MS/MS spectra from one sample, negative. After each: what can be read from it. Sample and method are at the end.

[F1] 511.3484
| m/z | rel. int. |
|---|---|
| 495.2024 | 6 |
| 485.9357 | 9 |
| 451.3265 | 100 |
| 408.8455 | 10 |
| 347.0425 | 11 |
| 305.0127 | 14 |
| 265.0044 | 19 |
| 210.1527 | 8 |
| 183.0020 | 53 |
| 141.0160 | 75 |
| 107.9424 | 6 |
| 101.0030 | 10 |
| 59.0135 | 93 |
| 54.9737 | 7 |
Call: Neutral losses: C2H4O2 to 451.3265. The spectrum may be mixed. It comes off at 8.4 min. CE 20.

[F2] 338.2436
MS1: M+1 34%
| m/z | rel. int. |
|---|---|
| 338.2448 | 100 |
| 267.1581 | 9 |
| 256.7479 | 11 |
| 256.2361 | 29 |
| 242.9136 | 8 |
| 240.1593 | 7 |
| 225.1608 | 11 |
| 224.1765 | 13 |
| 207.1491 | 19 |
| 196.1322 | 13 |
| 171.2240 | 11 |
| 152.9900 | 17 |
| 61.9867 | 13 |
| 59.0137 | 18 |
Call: Ranked ion formulas (unconfirmed): C18H32N3O3- (64% of fragment height). It comes off at 8.5 min. CE 20.

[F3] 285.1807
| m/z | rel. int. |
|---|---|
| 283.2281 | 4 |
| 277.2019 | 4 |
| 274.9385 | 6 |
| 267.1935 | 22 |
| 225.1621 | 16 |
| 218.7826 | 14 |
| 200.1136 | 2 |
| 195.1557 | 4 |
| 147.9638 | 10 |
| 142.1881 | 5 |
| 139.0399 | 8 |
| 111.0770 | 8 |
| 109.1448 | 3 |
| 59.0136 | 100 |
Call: Ranked ion formulas (unconfirmed): C14H25N2O4- (37% of fragment height). It comes off at 8.9 min. CE 20.

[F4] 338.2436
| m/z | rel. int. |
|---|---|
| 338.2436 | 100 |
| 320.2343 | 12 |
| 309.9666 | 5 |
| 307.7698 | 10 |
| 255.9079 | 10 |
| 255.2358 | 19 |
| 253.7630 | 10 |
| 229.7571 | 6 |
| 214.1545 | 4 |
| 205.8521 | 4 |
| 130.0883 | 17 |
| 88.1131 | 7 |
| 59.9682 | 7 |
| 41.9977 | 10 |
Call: Neutral losses: H2O to 320.2343. It comes off at 8.9 min. CE 20.

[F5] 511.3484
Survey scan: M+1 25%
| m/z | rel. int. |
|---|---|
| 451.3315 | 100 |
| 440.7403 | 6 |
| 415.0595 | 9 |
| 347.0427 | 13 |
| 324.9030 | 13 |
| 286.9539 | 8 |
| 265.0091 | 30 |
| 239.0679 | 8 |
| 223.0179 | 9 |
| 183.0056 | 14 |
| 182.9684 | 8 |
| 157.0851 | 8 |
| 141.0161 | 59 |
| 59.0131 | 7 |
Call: Ranked ion formulas (unconfirmed): C24H52N2O7P- (62% of fragment height). It comes off at 8.2 min. CE 20.

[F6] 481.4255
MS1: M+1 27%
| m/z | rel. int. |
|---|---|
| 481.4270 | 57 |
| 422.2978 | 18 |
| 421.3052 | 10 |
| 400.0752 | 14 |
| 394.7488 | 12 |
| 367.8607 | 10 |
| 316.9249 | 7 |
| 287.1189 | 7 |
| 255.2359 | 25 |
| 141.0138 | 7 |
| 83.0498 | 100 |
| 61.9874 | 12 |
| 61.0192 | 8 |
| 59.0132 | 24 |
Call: Ranked ion formulas (unconfirmed): C30H57O4- (22% of fragment height). It comes off at 8.2 min. CE 20.

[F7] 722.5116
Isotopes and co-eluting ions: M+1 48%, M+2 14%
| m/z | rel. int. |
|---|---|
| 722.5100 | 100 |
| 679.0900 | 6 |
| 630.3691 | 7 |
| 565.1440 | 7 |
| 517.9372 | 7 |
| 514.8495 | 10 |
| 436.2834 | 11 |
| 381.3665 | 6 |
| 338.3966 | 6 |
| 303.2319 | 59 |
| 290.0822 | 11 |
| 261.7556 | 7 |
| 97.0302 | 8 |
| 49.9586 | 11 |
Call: Likely formula C41H74NO7P ([M-H]-, ion C41H73NO7P-). Class: Glycerophospholipids. It comes off at 8.9 min. CE 20.
Peaks:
  722.5100: C41H73NO7P- precursor
  436.2834: C21H43NO6P-
  303.2319: C20H31O2-
  97.0302: C5H5O2-

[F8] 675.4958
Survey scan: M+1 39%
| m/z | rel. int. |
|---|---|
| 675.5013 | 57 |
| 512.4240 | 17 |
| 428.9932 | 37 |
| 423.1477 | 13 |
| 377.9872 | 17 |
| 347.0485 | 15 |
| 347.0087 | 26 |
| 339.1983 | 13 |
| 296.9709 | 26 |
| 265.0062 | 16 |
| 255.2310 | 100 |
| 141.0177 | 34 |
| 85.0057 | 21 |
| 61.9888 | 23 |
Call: Composition C37H72O8P-; not identified further. This scan alone may not settle the call. It comes off at 8.2 min. CE 20.

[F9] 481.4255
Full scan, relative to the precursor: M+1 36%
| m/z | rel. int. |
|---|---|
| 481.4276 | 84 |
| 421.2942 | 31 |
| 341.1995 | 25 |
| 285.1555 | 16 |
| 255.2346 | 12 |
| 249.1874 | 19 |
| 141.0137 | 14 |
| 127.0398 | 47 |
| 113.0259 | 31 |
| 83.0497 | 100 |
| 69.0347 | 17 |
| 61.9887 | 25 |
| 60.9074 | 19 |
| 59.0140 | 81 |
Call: Not annotated. It comes off at 8.5 min. CE 20.

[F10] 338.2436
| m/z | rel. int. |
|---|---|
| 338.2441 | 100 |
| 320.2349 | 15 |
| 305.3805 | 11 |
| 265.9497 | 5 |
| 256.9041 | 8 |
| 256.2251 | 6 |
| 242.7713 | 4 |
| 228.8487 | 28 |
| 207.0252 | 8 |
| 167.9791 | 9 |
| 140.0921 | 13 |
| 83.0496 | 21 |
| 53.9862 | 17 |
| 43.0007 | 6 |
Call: Neutral losses: H2O to 320.2349. It comes off at 8.6 min. CE 20.

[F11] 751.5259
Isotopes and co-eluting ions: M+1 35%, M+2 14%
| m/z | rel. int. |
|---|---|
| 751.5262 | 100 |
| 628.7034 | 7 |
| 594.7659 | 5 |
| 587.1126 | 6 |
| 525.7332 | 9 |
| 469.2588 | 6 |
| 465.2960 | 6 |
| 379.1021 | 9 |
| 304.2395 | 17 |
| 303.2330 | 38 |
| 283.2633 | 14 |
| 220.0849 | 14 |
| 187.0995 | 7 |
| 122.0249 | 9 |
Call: [M-H]- of C43H77O8P; probably CCC=CCC=CCC=CCC=CCCCCCCC(=O)OC(COC(=O)CCCCCCCCCCCCCCCCC)COP(=O)(O)OCC or a near isomer. Class: Glycerophospholipids. It comes off at 8.6 min. CE 20.
Candidates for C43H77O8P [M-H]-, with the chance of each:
  18% CCCCCC=CCC=CCC=CCC=CCCCC(=O)OC(COC(=O)CCCCCCCCCCCCCCCCC)COP(=O)(O)OCC
  12% CCC=CCC=CCC=CCC=CCCCCCCC(=O)OC(COC(=O)CCCCCCCCCCCCCCCCCC)COP(=O)(O)OC
  4% CCC=CCC=CCC=CCC=CCCCCCCC(=O)OC(COC(=O)CCCCCCCCCCCCCCCCC)COP(=O)(O)OCC
  66% other
Peaks:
  751.5262: C43H76O8P- precursor
  465.2960: C23H46O7P-
  303.2330: C20H31O2-
  283.2633: C18H35O2-
  187.0995: C9H15O4-

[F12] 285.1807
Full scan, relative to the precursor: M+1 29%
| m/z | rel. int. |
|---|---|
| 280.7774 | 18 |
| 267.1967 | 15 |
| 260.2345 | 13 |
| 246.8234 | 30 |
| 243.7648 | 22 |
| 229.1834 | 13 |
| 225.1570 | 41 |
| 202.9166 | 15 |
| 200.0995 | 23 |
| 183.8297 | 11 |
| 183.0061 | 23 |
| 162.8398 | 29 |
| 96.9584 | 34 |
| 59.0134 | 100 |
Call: Neutral losses: C2H4O2 to 225.1570. It comes off at 8.4 min. CE 20.

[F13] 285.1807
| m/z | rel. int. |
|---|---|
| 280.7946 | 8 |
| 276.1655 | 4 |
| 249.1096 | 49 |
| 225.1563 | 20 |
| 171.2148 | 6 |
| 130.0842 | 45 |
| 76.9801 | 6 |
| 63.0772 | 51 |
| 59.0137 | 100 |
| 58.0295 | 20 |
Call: No annotation. It comes off at 9.0 min. CE 20.

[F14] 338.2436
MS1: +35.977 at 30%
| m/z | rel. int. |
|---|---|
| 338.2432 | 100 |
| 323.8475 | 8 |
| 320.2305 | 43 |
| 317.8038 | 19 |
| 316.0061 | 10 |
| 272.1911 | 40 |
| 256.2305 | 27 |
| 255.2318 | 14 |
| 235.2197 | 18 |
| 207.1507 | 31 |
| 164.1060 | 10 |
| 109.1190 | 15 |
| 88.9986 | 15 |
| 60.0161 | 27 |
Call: Neutral losses: H2O to 320.2305. Ranked ion formulas (unconfirmed): C18H32N3O3- (57% of fragment height). Top candidate: [M-H]- of C18H33N3O3. Assuming C18H32N3O3-: fragments: 320.2305 C18H30N3O2-, 256.2305 C15H30NO2-, 255.2318 C16H31O2-, 235.2197 C15H27N2-, 207.1507 C12H19N2O-, 164.1060 C10H14NO-. It comes off at 8.8 min. CE 20.

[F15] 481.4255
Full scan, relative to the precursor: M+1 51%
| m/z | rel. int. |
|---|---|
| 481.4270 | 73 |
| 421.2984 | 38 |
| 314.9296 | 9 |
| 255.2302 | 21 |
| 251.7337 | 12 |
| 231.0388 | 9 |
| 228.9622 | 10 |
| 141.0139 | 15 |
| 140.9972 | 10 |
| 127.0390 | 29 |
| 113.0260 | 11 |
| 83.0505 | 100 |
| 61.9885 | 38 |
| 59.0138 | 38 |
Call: Unassigned. It comes off at 8.4 min. CE 20.

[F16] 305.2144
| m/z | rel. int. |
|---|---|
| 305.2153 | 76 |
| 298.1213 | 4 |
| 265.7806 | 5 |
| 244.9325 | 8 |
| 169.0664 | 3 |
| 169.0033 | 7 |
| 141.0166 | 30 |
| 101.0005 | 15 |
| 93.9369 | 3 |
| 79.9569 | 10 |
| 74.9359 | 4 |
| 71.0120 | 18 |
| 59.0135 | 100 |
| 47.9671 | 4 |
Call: Not annotated. The spectrum may be mixed. It comes off at 8.6 min. CE 20.

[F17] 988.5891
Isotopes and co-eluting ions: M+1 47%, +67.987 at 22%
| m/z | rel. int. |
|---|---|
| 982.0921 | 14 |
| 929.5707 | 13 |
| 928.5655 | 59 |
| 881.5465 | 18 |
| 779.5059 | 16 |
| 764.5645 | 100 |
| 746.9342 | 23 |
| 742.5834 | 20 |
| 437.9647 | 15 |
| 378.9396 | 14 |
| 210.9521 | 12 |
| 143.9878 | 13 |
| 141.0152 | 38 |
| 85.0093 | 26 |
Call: Neutral losses: C2H4O2 to 928.5655. It comes off at 8.8 min. CE 20.

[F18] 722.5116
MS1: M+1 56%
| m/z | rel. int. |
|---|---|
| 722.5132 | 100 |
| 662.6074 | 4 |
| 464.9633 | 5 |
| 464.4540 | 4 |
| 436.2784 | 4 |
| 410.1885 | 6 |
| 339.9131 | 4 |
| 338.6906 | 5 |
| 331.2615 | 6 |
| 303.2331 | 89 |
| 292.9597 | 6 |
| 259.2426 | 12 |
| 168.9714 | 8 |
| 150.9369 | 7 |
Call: Likely formula C41H74NO7P ([M-H]-, ion C41H73NO7P-). Class: Glycerophospholipids. It comes off at 9.0 min. CE 20.
Peaks:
  722.5132: C41H73NO7P- precursor
  436.2784: C21H43NO6P-
  331.2615: C22H35O2-
  303.2331: C20H31O2-
  259.2426: C19H31-

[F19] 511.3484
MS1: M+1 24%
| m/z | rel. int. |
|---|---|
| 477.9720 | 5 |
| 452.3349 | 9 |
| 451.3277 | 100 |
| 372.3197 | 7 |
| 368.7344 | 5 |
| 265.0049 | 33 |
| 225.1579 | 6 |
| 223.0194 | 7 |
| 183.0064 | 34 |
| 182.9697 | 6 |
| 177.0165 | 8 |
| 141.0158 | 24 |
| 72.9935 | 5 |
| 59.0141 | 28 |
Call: Neutral losses: C2H4O2 to 451.3277. Ranked ion formulas (unconfirmed): C24H52N2O7P- (84% of fragment height). It comes off at 8.4 min. CE 20.

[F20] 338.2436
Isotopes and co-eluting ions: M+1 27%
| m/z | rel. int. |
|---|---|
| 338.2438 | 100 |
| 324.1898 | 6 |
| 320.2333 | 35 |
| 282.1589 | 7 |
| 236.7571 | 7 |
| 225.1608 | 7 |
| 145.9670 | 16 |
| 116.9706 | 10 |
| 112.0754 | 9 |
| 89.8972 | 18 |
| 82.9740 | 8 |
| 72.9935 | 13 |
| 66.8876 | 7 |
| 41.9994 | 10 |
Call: Neutral losses: H2O to 320.2333. It comes off at 8.2 min. CE 20.

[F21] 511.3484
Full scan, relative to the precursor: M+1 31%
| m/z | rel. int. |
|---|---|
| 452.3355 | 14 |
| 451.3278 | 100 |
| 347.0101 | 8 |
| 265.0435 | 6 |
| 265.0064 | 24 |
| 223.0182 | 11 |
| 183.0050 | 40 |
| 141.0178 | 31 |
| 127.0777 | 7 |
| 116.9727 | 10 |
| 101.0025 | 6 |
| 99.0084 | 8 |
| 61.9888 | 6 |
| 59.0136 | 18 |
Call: Neutral losses: C2H4O2 to 451.3278. It comes off at 8.5 min. CE 20.

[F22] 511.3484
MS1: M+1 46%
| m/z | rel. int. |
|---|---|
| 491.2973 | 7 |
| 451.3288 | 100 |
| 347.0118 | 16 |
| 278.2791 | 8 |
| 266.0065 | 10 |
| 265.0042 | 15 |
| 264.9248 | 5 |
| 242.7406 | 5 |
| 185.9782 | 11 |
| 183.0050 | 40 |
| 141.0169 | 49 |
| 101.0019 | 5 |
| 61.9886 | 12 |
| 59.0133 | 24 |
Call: Neutral losses: C2H4O2 to 451.3288. It comes off at 8.7 min. CE 20.

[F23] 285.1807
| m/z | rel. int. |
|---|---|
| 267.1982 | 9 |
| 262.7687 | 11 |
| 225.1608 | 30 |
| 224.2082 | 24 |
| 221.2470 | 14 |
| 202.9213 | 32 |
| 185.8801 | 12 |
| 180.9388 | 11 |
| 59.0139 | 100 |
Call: Neutral losses: C2H4O2 to 225.1608. It comes off at 8.6 min. CE 20.

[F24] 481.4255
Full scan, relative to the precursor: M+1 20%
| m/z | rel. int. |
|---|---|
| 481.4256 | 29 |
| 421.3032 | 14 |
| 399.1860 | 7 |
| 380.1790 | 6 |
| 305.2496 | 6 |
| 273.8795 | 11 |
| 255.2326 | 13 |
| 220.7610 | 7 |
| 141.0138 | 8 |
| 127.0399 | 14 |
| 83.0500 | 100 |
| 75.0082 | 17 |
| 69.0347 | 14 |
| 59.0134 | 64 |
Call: Ranked ion formulas (unconfirmed): C30H57O4- (49% of fragment height). It comes off at 8.4 min. CE 20.

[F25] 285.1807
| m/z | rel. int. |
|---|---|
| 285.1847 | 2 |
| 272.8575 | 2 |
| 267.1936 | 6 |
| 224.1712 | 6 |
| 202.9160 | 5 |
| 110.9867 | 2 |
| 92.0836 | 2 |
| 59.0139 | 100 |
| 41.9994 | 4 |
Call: Ranked ion formulas (unconfirmed): C14H25N2O4- (52% of fragment height). It comes off at 8.4 min. CE 20.

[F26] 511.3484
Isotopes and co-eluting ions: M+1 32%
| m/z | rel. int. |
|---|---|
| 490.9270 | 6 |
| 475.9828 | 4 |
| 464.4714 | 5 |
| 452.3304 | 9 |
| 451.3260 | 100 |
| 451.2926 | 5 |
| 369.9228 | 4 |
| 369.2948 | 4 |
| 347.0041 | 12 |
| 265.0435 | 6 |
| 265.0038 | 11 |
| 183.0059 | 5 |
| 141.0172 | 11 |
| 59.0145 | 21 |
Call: Neutral losses: C2H4O2 to 451.3260. It comes off at 9.0 min. CE 20.

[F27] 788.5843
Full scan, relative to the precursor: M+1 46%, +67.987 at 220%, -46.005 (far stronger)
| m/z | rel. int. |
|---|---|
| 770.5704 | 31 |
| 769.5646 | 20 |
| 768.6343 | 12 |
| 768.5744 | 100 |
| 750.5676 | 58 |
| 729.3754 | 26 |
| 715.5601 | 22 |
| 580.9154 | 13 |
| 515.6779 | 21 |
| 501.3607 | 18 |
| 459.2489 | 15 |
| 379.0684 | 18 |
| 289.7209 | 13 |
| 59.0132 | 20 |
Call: Neutral losses: H2O to 770.5704, HF to 768.5744. It comes off at 8.8 min. CE 20.

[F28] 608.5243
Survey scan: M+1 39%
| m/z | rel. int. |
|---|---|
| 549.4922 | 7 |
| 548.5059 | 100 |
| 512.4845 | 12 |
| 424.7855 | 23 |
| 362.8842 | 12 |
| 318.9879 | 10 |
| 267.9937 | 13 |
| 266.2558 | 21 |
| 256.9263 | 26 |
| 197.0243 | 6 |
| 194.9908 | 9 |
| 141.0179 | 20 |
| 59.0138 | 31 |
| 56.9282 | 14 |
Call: Tentative composition C37H70NO5-. It comes off at 8.3 min. CE 20.
Peaks:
  549.4922: C35H65O4- (loss of C2H5NO)
  548.5059: C35H66NO3- (loss of C2H4O2)
  512.4845: C35H62NO- (loss of C2H8O4)
  141.0179: C6H5O4-
  59.0138: C2H3O2-

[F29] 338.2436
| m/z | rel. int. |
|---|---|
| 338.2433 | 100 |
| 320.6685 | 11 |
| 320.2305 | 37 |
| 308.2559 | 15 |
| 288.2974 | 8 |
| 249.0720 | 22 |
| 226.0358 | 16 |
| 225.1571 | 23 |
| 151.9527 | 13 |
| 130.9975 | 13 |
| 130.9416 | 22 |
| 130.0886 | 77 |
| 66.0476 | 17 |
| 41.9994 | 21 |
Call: Neutral losses: H2O to 320.2305. Ranked ion formulas (unconfirmed): C18H32N3O3- (40% of fragment height). It comes off at 8.5 min. CE 20.

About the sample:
Source given for the study: Mesocricetus auratus
MS platform: Agilent 6545 QTOF
Sample metadata: chromatography: Reversed phase; Agilent InfinityLab Poroshell 120 EC-C18 (100 x 3mm,2.7um); material: Brain
Dataset: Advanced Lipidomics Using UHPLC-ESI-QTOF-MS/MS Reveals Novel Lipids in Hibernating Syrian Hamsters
